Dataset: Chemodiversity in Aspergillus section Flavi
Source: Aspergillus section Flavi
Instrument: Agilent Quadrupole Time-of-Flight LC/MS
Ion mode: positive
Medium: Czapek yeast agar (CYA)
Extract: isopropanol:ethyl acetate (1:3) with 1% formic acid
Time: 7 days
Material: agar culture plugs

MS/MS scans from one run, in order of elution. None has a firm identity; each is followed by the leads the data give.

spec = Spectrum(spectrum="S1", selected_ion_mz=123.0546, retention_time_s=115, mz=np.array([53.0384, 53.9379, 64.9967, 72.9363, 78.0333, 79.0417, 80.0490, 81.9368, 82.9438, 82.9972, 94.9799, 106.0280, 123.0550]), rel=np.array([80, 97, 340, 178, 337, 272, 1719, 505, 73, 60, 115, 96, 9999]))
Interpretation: C6H7N2O+; most likely C6H6N2O as [M+H]+. No structure assigned. Estimated probability 0.86.
Peak formulas, by exact mass: 53.0384 = C4H5+ (C2H2N2O lost) | 78.0333 = C5H4N+ (CH3NO lost) | 79.0417 = C5H5N+• | 80.0490 = C5H6N+ (HNCO lost) | 106.0280 = C6H4NO+ (NH3 lost) | 123.0550 = C6H7N2O+ precursor
Chance of each structure for C6H6N2O [M+H]+: Nicotinamide, NC(=O)c1cccnc1 10% | Isonicotinamide, NC(=O)c1ccncc1 9% | not listed 81%

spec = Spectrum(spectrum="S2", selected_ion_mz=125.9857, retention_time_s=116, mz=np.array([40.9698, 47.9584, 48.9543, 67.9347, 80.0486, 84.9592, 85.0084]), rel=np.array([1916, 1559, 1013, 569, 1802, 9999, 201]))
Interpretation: Reads as inorganic or metal-containing ion. Estimated probability 0.80.

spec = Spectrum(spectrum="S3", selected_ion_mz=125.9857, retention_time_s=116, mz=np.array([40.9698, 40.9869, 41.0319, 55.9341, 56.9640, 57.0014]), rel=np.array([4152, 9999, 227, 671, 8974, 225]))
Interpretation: Reads as inorganic or metal-containing ion. A better scan would help confirm this. Estimated probability 0.66.

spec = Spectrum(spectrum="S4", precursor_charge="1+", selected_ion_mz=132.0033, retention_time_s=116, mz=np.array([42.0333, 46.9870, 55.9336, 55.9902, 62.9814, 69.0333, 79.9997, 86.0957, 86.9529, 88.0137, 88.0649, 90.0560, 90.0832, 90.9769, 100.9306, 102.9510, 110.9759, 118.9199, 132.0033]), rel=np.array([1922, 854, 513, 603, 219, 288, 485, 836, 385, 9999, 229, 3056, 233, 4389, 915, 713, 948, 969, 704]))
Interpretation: Reads as salt cluster ion (C3H4NO2Na2+). A better scan would help confirm this. Estimated probability 0.95.

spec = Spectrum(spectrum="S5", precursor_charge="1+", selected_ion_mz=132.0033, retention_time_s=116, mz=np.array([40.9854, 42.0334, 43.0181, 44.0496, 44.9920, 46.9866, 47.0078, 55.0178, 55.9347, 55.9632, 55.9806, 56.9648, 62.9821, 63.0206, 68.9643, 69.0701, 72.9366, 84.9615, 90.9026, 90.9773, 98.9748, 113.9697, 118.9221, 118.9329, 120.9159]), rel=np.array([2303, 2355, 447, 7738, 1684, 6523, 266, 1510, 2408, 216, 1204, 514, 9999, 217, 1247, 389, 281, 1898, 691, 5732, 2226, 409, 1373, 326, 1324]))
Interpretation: Reads as salt cluster ion (C3H4NO2Na2+). A better scan would help confirm this. Estimated probability 0.95.

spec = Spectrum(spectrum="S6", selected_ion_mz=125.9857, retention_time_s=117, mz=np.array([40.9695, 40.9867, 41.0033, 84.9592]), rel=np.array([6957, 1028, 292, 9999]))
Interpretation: Reads as inorganic or metal-containing ion. A better scan would help confirm this. Estimated probability 0.75.

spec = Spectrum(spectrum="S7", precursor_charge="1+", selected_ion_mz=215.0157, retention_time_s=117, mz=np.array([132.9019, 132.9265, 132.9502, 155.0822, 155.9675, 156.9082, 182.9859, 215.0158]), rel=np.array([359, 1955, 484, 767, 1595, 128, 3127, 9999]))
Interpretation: Tentative composition C6H8NaO7+. A better scan would help confirm this.

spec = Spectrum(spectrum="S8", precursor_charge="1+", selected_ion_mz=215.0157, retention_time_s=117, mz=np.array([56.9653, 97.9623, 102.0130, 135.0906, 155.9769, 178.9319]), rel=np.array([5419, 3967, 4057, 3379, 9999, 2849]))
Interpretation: Tentative composition C6H8NaO7+. A better scan would help confirm this. Some main peaks are unassigned, so the spectrum may be mixed.
